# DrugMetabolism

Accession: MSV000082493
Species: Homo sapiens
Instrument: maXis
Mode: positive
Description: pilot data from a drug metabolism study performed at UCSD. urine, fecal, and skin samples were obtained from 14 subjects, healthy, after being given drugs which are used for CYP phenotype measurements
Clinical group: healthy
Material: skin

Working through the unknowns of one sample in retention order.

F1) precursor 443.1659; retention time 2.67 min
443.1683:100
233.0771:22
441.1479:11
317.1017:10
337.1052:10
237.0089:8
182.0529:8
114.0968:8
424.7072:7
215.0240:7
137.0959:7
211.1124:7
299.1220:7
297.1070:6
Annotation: Neutral losses: C6H10O4 to 297.1070.

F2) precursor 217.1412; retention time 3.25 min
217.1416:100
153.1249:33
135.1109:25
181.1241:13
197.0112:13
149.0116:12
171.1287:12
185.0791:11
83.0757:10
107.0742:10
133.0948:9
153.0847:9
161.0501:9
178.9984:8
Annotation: Neutral losses: CH2O2 + H2O to 153.1249.

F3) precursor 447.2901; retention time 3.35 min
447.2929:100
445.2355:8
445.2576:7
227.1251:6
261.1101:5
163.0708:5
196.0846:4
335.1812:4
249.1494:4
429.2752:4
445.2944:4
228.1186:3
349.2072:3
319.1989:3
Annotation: Best ion formula, uncertain: C21H44NaO8+. Another ion of the same compound would help confirm this.

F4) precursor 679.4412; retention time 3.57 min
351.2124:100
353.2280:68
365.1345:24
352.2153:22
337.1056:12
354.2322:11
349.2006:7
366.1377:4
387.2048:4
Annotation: Best ion formula, uncertain: C36H64NaO10+. Confidence 0.60.

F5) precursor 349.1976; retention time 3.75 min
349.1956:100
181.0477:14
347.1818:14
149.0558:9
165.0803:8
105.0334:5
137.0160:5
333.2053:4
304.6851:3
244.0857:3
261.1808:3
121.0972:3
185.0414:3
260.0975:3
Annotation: Unassigned.

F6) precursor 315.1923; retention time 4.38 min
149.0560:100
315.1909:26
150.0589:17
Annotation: Best ion formula, uncertain: C20H27O3+. This scan alone may not settle the call. Much of the strong signal is not assigned to this ion.

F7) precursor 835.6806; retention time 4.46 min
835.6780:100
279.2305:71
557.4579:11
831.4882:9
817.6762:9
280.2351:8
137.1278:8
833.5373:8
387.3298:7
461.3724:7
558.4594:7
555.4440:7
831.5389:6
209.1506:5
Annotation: Best ion formula, uncertain: C54H91O6+. Confidence 0.58.
Annotated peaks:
  209.1506 C13H21O2+
  279.2305 C18H31O2+
  461.3724 C33H49O+
  555.4440 C36H59O4+
  557.4579 C36H61O4+
  835.6780 precursor

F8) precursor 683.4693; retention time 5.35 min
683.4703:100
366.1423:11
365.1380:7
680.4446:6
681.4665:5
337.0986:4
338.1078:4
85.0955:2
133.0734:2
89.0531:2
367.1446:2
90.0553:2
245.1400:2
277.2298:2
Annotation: Best ion formula, uncertain: C36H68NaO10+. Another ion of the same compound would help confirm this.
